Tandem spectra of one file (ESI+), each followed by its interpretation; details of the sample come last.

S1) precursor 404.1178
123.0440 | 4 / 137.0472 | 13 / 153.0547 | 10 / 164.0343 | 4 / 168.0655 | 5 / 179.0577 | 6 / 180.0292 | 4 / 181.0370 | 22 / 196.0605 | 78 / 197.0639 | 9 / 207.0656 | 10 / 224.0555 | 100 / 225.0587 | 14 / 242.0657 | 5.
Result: Tentatively COc1ccc2c(c1OC)OC(OC1OC(CO)C(O)C(O)C1O)C(=O)N2O or a related isomer (C16H21NO11, [M+H]+). Likely class: Organooxygen compounds. Elutes at 2.0 min.
Assigned peaks: 137.0472 C7H7NO2+• | 153.0547 C8H9O3+ | 168.0655 C8H10NO3+ | 180.0292 C8H6NO4+ | 181.0370 C8H7NO4+• | 196.0605 C9H10NO4+ | 207.0656 C11H11O4+ | 224.0555 C10H10NO5+ | 242.0657 C10H12NO6+
Structure candidates for C16H21NO11 [M+H]+, most likely first: COc1ccc2c(c1OC)OC(OC1OC(CO)C(O)C(O)C1O)C(=O)N2O: 58% | COc1cc2c(cc1OC)N(O)C(=O)C(OC1OC(CO)C(O)C(O)C1O)O2 (in silico): 3% | not listed: 39%

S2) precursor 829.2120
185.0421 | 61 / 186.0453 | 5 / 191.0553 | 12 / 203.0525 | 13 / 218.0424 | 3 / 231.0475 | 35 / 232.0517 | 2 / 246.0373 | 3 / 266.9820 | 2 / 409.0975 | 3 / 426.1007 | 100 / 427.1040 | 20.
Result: Tentative composition C32H42N2NaO22+. Likely class: Organooxygen compounds. Elutes at 2.0 min.
Assigned peaks: 185.0421 C6H10NaO5+ | 191.0553 C7H11O6+

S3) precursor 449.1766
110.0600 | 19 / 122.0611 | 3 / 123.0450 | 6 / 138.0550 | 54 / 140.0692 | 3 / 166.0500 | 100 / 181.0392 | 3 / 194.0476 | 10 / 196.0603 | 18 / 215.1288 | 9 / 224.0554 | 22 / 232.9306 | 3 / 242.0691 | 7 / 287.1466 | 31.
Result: C18H29N2O11+; most likely C18H25NO11 as [M+NH4]+. No structure assigned. A better scan would help confirm this. Elutes at 2.0 min.
Assigned peaks: 110.0600 C6H8NO+ | 123.0450 C7H7O2+ | 138.0550 C7H8NO2+ | 166.0500 C8H8NO3+ | 196.0603 C9H10NO4+ | 215.1288 C11H19O4+ | 224.0554 C10H10NO5+ | 287.1466 C9H23N2O8+

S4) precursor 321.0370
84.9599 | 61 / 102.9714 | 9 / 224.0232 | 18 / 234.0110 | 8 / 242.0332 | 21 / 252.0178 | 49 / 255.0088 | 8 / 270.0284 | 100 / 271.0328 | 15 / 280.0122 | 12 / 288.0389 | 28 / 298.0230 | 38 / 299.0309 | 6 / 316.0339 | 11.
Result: Reads as calcium adduct ion (CaC12H13N2O6+). Elutes at 2.1 min.

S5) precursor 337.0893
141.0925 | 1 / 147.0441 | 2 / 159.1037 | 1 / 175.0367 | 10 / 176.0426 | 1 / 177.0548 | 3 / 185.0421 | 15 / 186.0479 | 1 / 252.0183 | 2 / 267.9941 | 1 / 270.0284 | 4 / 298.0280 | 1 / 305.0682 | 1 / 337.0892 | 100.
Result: C14H18NaO8+; most likely C14H18O8 as [M+Na]+. No structure assigned. A better scan would help confirm this. Elutes at 2.1 min.
Assigned peaks: 147.0441 C9H7O2+ | 175.0367 C8H8NaO3+ | 177.0548 C10H9O3+ | 185.0421 C6H10NaO5+ | 337.0892 C14H18NaO8+ (precursor)

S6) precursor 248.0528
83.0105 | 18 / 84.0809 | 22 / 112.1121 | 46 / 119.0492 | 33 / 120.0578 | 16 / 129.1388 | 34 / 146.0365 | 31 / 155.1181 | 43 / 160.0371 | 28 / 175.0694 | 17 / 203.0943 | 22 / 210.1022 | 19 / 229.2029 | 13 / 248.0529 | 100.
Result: Tentative composition C10H11NNaO5+. A better scan would help confirm this. Elutes at 2.1 min.

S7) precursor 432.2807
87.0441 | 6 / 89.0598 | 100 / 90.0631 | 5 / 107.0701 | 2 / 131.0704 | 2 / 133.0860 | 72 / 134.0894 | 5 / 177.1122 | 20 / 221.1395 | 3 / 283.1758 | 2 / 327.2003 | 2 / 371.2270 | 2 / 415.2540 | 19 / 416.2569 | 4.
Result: [M+NH4]+ of C18H38O10, probably Nonaethylene glycol, OCCOCCOCCOCCOCCOCCOCCOCCOCCO. Likely class: Organooxygen compounds. Elutes at 2.1 min.
Assigned peaks: 87.0441 C4H7O2+ | 89.0598 C4H9O2+ from *CCOCCO | 133.0860 C6H13O3+ from *CCOCCOCCO | 177.1122 C8H17O4+ from *CCOCCOCCOCCO | 415.2540 C18H39O10+ (NH3 lost)
Structure candidates for C18H38O10 [M+NH4]+, most likely first: Nonaethylene glycol, OCCOCCOCCOCCOCCOCCOCCOCCOCCO: 88% | not listed: 12%

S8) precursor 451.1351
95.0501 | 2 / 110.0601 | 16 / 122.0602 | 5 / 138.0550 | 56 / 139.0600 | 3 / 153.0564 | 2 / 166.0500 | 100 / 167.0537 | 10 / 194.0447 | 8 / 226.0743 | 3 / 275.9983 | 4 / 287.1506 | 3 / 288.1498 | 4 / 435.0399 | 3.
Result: Tentative composition C20H23N2O10+. Elutes at 2.1 min.
Assigned peaks: 110.0601 C6H8NO+ | 122.0602 C7H8NO+ | 138.0550 C7H8NO2+ | 166.0500 C8H8NO3+ | 194.0447 C9H8NO4+ | 275.9983 C8H6NO10+
Structure candidates for C10H11NO5 [2M+H]+, most likely first: HDMBOA, COc1ccc2c(c1)OC(O)C(=O)N2OC: 30% | 4-hydroxy-2,7-dimethoxy-1,4-benzoxazin-3-one, COc1ccc2c(c1)OC(OC)C(=O)N2O: 14% | not listed: 56%

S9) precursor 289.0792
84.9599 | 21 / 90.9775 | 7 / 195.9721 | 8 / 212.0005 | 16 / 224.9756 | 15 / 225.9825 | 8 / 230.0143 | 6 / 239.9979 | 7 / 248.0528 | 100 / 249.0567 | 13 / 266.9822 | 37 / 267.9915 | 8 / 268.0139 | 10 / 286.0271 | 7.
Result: Reads as iron adduct ion (FeC11H23NO2S+). Elutes at 2.1 min.

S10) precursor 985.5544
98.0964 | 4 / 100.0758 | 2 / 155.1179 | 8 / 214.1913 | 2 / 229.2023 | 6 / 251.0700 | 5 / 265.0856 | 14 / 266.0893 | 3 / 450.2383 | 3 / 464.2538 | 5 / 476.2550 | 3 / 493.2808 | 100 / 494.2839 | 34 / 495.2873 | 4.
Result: Tentative composition C56H73N8O8+. Elutes at 2.1 min.
Assigned peaks: 98.0964 C6H12N+ | 155.1179 C8H15N2O+ | 229.2023 C11H25N4O+ | 251.0700 C16H11O3+

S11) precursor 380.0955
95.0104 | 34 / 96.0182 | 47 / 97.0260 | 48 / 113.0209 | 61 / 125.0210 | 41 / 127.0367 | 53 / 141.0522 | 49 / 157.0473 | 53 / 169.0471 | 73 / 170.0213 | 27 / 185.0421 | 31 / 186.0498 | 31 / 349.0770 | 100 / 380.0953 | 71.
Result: C15H19NNaO9+; most likely C15H19NO9 as [M+Na]+. No structure assigned. Elutes at 2.1 min.
Assigned peaks: 95.0104 C3H4NaO2+ | 97.0260 C3H6NaO2+ | 113.0209 C3H6NaO3+ | 125.0210 C4H6NaO3+ | 127.0367 C4H8NaO3+ | 141.0522 C5H10NaO3+ | 157.0473 C5H10NaO4+ | 169.0471 C6H10NaO4+ | 170.0213 C8H5NNaO2+ | 185.0421 C6H10NaO5+ | 349.0770 C14H16NNaO8+• | 380.0953 C15H19NNaO9+ (precursor)
Structure candidates for C15H19NO9 [M+Na]+, most likely first: CON1C(=O)C(OC2OC(CO)C(O)C(O)C2O)Oc2ccccc21: 45% | not listed: 55%

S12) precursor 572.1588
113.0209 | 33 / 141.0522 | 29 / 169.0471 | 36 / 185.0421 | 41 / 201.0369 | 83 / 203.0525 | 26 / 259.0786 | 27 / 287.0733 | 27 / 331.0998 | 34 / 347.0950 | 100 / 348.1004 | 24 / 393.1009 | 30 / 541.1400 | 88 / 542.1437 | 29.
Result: Tentative composition C22H31NNaO15+. Elutes at 2.1 min.
Assigned peaks: 113.0209 C3H6NaO3+ | 141.0522 C5H10NaO3+ | 169.0471 C6H10NaO4+ | 185.0421 C6H10NaO5+ | 201.0369 C6H10NaO6+ | 203.0525 C6H12NaO6+ | 259.0786 C9H16NaO7+ | 287.0733 C10H16NaO8+ | 331.0998 C12H20NaO9+ | 347.0950 C12H20NaO10+ | 541.1400 C21H28NNaO14+•

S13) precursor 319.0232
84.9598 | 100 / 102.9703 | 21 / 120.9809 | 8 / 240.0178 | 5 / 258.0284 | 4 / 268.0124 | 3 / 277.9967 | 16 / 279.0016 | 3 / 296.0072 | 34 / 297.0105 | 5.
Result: Reads as calcium adduct ion (CaC12H11N2O6+). Elutes at 2.1 min.

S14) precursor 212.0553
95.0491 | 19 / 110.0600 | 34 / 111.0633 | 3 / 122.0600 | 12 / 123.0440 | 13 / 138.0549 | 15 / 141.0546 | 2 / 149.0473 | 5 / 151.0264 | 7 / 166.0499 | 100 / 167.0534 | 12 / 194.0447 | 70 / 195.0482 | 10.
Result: [M+H]+ of C9H9NO5, probably DIMBOA, COc1ccc2c(c1)OC(O)C(=O)N2O. Likely class: Benzoxazines. Elutes at 2.1 min.
Assigned peaks: 95.0491 C6H7O+ | 110.0600 C6H8NO+ | 122.0600 C7H8NO+ (C2H2O4 lost) | 123.0440 C7H7O2+ (C2H3NO3 lost) | 138.0549 C7H8NO2+ (C2H2O3 lost) | 166.0499 C8H8NO3+ (CH2O2 lost) | 194.0447 C9H8NO4+ (H2O lost)
Structure candidates for C9H9NO5 [M+H]+, most likely first: DIMBOA, COc1ccc2c(c1)OC(O)C(=O)N2O: 79% | not listed: 21%

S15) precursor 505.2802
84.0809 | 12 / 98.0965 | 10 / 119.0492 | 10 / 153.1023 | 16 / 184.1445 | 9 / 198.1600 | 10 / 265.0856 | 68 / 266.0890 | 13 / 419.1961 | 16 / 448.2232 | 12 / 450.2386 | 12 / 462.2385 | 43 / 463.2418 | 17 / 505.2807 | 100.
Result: Tentative composition C29H37N4O4+. Elutes at 2.2 min.
Assigned peaks: 84.0809 C5H10N+ | 98.0965 C6H12N+ | 119.0492 C8H7O+ | 153.1023 C8H13N2O+ | 184.1445 C9H18N3O+ | 198.1600 C10H20N3O+ | 265.0856 C17H13O3+ | 419.1961 C25H27N2O4+ (C4H10N2 lost) | 448.2232 C26H30N3O4+ (C3H7N lost) | 450.2386 C26H32N3O4+ (C3H5N lost) | 462.2385 C27H32N3O4+ (C2H5N lost) | 505.2807 C29H37N4O4+ (precursor)

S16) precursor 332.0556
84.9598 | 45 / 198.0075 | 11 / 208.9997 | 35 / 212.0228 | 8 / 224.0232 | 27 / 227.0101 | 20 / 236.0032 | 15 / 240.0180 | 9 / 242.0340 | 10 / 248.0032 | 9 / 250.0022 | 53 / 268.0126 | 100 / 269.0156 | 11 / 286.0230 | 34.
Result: Reads as metal adduct ion. Elutes at 2.2 min.

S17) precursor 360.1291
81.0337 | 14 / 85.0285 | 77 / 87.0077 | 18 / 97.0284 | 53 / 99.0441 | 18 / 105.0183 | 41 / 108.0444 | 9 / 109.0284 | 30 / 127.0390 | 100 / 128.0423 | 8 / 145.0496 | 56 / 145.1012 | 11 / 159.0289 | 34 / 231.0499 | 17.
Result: Likely O=C(O)CC(=O)OCC1OC(Oc2ccccc2)C(O)C(O)C1O or a close isomer (C15H18O9, [M+NH4]+). Elutes at 2.2 min.
Assigned peaks: 81.0337 C5H5O+ | 85.0285 C4H5O2+ | 87.0077 C3H3O3+ | 97.0284 C5H5O2+ | 99.0441 C5H7O2+ | 105.0183 C3H5O4+ | 109.0284 C6H5O2+ | 127.0390 C6H7O3+ | 145.0496 C6H9O4+ | 145.1012 C11H13+ | 159.0289 C6H7O5+ | 231.0499 C9H11O7+
Structure candidates for C15H18O9 [M+NH4]+, most likely first: O=C(O)CC(=O)OCC1OC(Oc2ccccc2)C(O)C(O)C1O: 72% | not listed: 28%

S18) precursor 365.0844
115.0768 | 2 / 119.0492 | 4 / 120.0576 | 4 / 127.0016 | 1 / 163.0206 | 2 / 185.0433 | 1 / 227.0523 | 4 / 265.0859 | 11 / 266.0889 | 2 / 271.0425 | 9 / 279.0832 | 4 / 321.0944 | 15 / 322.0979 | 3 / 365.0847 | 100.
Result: Tentatively O=C(O)CC(=O)OCC1OC(Oc2ccccc2)C(O)C(O)C1O or a related isomer (C15H18O9, [M+Na]+). Elutes at 2.2 min.
Assigned peaks: 119.0492 C8H7O+ | 120.0576 C8H8O+• | 127.0016 C5H3O4+ | 163.0206 C3H8NaO6+ | 227.0523 C8H12NaO6+ | 271.0425 C9H12NaO8+ (C6H6O lost) | 279.0832 C12H16NaO6+ (C3H2O3 lost) | 321.0944 C14H18NaO7+ (CO2 lost) | 365.0847 C15H18NaO9+ (precursor)
Structure candidates for C15H18O9 [M+Na]+, most likely first: O=C(O)CC(=O)OCC1OC(Oc2ccccc2)C(O)C(O)C1O: 68% | not listed: 32%

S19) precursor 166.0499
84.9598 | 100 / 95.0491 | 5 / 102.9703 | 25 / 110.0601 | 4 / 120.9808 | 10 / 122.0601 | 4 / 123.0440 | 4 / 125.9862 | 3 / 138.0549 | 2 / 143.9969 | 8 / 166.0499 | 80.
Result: Reads as calcium adduct ion (CaC2H12N3O3+). Elutes at 2.2 min.

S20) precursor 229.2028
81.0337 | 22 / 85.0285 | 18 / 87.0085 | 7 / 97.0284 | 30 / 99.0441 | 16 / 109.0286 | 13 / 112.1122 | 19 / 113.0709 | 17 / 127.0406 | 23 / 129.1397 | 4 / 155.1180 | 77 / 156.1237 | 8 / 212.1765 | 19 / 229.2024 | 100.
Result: C11H25N4O+; most likely C11H24N4O as [M+H]+. No structure assigned. A better scan would help confirm this. Elutes at 2.2 min.
Assigned peaks: 81.0337 C5H5O+ | 112.1122 C7H14N+ | 113.0709 C5H9N2O+ | 129.1397 C7H17N2+ | 155.1180 C8H15N2O+ (C3H10N2 lost) | 212.1765 C11H22N3O+ (NH3 lost) | 229.2024 C11H25N4O+ (precursor)
Structure candidates for C11H24N4O [M+H]+, most likely first: N-(3-aminopropyl)-N'-(3-isocyanatopropyl)butane-1,4-diamine, NCCCNCCCCNCCCN=C=O: 12% | NCCCNCCCCN1CCCNC1=O (in silico): 10% | not listed: 78%

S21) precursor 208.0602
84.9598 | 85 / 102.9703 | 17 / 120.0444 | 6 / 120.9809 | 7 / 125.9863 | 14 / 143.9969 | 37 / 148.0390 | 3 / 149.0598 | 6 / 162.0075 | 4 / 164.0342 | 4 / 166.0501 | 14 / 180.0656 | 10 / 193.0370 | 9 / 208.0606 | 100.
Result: Tentative composition C10H10NO4+. Possibly formed in the source. Some main peaks are unassigned, so the spectrum may be mixed. Elutes at 2.2 min.

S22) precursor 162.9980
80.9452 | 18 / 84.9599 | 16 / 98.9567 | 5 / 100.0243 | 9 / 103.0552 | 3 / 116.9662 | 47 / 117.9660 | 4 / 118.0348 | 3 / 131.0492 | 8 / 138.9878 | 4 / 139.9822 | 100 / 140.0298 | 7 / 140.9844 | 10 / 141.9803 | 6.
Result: Reads as inorganic or metal-containing ion. Elutes at 2.2 min.

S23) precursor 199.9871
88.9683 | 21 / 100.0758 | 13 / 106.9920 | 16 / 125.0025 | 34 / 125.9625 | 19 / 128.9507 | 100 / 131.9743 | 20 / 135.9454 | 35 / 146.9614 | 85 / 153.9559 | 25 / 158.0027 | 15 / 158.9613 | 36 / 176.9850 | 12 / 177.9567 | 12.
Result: Reads as inorganic or metal-containing ion. Elutes at 2.3 min.

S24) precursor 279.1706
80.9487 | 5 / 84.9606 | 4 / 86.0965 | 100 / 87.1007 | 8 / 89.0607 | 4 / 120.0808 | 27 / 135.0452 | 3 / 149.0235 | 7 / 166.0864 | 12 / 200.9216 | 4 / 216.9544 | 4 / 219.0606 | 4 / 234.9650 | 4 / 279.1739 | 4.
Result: Tentatively H-Leu-Phe-OH, CC(C)CC(N)C(=O)NC(Cc1ccccc1)C(=O)O or a related isomer (C15H22N2O3, [M+H]+). Likely class: Carboxylic acids and derivatives. Elutes at 2.3 min.
Assigned peaks: 86.0965 C5H12N+ | 120.0808 C8H10N+ | 149.0235 C8H5O3+ | 166.0864 C9H12NO2+
Structure candidates for C15H22N2O3 [M+H]+, most likely first: H-Leu-Phe-OH, CC(C)CC(N)C(=O)NC(Cc1ccccc1)C(=O)O: 50% | H-Ile-Phe, CCC(C)C(N)C(=O)NC(Cc1ccccc1)C(=O)O: 6% | not listed: 44%

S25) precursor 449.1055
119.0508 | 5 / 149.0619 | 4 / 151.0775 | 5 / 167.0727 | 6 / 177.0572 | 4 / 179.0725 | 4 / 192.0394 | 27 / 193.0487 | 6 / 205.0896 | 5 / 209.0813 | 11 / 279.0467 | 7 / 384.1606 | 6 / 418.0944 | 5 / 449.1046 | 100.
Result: Tentative composition C21H21O11+. Possibly formed in the source. Elutes at 2.3 min.

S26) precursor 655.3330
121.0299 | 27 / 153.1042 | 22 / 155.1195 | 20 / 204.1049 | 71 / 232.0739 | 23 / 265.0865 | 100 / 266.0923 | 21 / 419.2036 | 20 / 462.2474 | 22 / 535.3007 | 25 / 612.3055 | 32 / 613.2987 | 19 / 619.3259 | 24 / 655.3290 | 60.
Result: No formula scored well. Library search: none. Elutes at 2.3 min.

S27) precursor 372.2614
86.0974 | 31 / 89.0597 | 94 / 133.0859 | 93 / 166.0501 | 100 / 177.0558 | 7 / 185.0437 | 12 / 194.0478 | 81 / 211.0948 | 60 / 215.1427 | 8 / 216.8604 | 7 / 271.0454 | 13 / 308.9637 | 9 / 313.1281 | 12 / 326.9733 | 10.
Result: Ion formula C16H38NO8+; adduct and structure open. A better scan would help confirm this. Elutes at 2.3 min.

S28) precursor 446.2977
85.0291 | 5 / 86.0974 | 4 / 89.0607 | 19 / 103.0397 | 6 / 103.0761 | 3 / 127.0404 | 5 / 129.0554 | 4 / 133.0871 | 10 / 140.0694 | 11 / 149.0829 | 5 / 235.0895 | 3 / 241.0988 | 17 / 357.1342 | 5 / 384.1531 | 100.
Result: Tentative composition C19H44NO10+. A better scan would help confirm this. Some main peaks are unassigned, so the spectrum may be mixed. Elutes at 2.3 min.

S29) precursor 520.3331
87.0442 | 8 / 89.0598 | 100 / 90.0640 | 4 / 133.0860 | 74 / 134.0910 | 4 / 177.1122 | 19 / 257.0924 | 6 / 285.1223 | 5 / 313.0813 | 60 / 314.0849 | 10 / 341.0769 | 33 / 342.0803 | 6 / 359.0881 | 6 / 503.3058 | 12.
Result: [M+NH4]+ of C22H46O12, probably undecaethylene glycol, OCCOCCOCCOCCOCCOCCOCCOCCOCCOCCOCCO. Likely class: Organooxygen compounds. A better scan would help confirm this. Elutes at 2.3 min.
Assigned peaks: 87.0442 C4H7O2+ | 89.0598 C4H9O2+ from *CCOCCO | 133.0860 C6H13O3+ from *CCOCCOCCO | 177.1122 C8H17O4+ from *CCOCCOCCOCCO | 503.3058 C22H47O12+ (NH3 lost)
Structure candidates for C22H46O12 [M+NH4]+, most likely first: undecaethylene glycol, OCCOCCOCCOCCOCCOCCOCCOCCOCCOCCOCCO: 70% | not listed: 30%

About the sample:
Organism or sample type: Zea mays
Mass spectrometer: Q-Exactive
Preparation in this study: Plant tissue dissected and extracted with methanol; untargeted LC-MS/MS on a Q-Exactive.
Treatment: untreated control
Material: corn plant tissue
Extract: methanol
Project: Corn-Bacillus Interaction V
Accession: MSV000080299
